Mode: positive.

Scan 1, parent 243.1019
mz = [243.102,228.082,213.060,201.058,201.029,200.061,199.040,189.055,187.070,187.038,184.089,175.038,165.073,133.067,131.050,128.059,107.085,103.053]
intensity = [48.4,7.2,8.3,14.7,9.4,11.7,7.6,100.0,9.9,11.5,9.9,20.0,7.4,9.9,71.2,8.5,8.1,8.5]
ann = ["C15H15O3+ precursor","","","","","","","C11H9O3+ loss of C4H6","","","","C10H7O3+ loss of C5H8","","","C9H7O+ loss of C6H8O2","","C8H11+ loss of C7H4O3",""]
Assignment: Ion C15H15O3+, likely [M+H]+ of C15H14O3; structure open. Estimated probability 0.75. tR 510 s.
Chance of each structure: Micromarin F, COc1ccc2ccc(=O)oc2c1CC=C(C)CO as [M+H-H2O]+ (0.05) | Meranzin, COc1ccc2ccc(=O)oc2c1CC(O)C(C)(C)O as [M+H-2H2O]+ (0.04) | Auraptenol, C=C(C)C(O)Cc1c(OC)ccc2ccc(=O)oc12 as [M+H-H2O]+ (0.04) | none of these (0.87)

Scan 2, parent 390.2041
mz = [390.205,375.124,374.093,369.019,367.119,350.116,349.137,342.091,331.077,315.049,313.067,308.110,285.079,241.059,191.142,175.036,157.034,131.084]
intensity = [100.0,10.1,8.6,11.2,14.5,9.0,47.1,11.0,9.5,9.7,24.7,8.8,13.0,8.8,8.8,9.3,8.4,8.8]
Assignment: The ion is C23H29NNaO3+. Another ion of the same compound would help confirm this. tR 507 s.

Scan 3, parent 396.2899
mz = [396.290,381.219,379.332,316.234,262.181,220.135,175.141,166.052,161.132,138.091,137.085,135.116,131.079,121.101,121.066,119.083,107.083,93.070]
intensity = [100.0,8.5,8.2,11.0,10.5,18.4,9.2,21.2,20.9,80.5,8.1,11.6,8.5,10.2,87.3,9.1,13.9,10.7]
ann = ["C26H38NO2+ precursor","","","","C16H24NO2+ loss of C10H14","","","","C12H17+","C8H12NO+","","C10H15+","","C9H13+","C8H9O+","","","C7H9+"]
Assignment: Ion C26H38NO2+, likely [M+H]+ of C26H37NO2; structure open. Estimated probability 0.80. tR 507 s.

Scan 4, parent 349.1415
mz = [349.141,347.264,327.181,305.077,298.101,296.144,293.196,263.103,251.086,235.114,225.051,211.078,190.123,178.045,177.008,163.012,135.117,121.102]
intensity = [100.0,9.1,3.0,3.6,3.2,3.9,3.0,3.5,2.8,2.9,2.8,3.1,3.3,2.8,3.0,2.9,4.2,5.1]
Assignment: Best ion formula, uncertain: C20H22NaO4+. This scan alone may not settle the call. tR 508 s.

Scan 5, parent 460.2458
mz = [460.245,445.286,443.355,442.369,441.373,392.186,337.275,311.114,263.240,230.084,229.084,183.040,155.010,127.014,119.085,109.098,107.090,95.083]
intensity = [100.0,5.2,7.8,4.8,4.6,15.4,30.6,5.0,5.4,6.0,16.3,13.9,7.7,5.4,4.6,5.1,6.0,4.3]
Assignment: Best ion formula, uncertain: C27H35NNaO4+. Another ion of the same compound would help confirm this. tR 511 s.

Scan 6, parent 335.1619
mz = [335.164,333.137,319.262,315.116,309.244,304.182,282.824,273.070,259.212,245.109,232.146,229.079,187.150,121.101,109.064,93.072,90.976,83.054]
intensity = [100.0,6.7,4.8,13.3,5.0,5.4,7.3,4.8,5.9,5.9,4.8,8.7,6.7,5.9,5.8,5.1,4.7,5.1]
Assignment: The ion is C20H24NaO3+. Another ion of the same compound would help confirm this. tR 508 s.

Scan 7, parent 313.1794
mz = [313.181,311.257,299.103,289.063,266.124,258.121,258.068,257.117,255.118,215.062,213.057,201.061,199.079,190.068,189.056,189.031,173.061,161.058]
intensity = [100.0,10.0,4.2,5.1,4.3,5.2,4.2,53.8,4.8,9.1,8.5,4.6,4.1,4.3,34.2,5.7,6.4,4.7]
ann = ["C20H25O3+ precursor","","","","","","","C16H17O3+ loss of C4H8","","","","","","","C11H9O3+ loss of C9H16","","C11H9O2+ loss of C9H16O",""]
Assignment: Best ion formula, uncertain: C20H25O3+. Estimated probability 0.61. tR 510 s.

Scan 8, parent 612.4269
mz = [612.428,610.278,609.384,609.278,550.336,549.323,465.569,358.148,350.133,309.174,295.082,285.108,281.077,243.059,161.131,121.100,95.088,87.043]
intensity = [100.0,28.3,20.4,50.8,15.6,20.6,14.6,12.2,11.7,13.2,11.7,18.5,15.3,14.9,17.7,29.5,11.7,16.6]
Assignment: Best ion formula, uncertain: C37H58NO6+. Some main peaks are unassigned, so the spectrum may be mixed. tR 510 s.

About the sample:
Species: Citrus sinensis
MS platform: maXis 4G
Preparation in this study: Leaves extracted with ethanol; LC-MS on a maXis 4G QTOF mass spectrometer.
Material: leaf
Extract: ethanol
Method: maXis 4G LC-MS
Project: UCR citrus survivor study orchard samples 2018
